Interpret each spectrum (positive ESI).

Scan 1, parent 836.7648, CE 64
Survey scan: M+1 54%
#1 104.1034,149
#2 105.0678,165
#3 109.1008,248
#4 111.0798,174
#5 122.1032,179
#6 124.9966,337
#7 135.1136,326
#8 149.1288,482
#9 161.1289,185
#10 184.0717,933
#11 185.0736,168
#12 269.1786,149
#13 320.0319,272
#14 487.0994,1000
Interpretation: Small ions: 111.0798 C7H11O+, 109.1008 C8H13+. RT = 910 s

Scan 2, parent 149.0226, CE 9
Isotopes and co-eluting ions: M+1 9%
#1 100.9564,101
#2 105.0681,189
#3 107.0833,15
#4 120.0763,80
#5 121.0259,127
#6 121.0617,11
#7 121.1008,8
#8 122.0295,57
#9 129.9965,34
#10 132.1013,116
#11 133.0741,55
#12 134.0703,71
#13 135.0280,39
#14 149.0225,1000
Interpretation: Tentative composition C8H5O3+. RT = 927 s

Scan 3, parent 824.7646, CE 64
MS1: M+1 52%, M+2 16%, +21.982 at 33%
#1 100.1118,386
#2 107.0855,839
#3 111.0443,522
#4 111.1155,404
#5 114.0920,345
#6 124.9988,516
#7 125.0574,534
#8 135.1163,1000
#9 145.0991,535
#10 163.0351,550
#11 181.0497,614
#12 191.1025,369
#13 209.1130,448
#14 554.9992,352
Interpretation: Small ions: 135.1163 C10H15+, 111.1155 C8H15+, 107.0855 C8H11+. RT = 911 s

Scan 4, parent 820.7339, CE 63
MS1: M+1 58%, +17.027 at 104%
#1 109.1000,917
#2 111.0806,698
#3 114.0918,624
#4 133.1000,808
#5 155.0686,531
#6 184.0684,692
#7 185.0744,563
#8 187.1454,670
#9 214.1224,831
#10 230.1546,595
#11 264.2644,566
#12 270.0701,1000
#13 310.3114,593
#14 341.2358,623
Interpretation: Tentative composition C51H98NO6+. The call may need more than this one scan. RT = 947 s

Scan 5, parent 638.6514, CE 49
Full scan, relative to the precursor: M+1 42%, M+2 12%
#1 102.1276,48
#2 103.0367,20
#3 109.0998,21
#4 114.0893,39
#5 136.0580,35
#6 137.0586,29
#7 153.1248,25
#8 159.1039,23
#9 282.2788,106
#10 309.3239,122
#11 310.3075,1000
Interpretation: Tentative formulas, best first: C40H84N3O2+ (58% of fragment height). RT = 929 s

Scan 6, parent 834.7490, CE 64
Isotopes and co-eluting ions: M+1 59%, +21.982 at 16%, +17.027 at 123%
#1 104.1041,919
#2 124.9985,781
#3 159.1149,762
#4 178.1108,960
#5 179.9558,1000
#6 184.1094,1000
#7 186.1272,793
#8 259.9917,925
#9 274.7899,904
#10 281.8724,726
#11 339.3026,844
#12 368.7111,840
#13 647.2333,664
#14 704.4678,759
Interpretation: Tentative composition C52H100NO6+. Some main peaks are unassigned, so the spectrum may be mixed. RT = 928 s

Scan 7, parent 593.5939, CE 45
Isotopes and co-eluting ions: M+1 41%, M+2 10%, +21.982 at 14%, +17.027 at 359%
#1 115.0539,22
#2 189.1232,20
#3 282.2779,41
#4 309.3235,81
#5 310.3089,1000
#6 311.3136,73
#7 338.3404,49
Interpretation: Main product ions: 338.3404 C22H44NO+, 310.3089 C20H40NO+, 309.3235 C20H41N2+. [M+H]+ of C38H76N2O2; a weak lead is CCCCCCCCCCCCCCCCCC(=O)NCCNC(=O)CCCCCCCCCCCCCCCCC or something close to it. Class: Fatty Acyls. (p = 0.52). RT = 891 s.
Candidates for C38H76N2O2 [M+H]+, with the chance of each: CCCCCCCCCCCCCCCCCC(=O)NCCNC(=O)CCCCCCCCCCCCCCCCC 0.42; not listed 0.58

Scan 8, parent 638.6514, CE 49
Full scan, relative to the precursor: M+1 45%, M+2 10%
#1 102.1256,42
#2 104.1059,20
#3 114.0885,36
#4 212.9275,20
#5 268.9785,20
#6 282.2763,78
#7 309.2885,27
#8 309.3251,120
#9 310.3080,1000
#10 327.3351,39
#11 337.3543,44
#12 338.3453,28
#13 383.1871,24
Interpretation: Tentative formulas, best first: C40H84N3O2+ (58% of fragment height). RT = 878 s

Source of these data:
Organism: Homo sapiens
Instrument: Agilent 6550 QTOF
Method: RPLC positive mode
Clinical group: unexplained infertility
Material: follicular fluid
Run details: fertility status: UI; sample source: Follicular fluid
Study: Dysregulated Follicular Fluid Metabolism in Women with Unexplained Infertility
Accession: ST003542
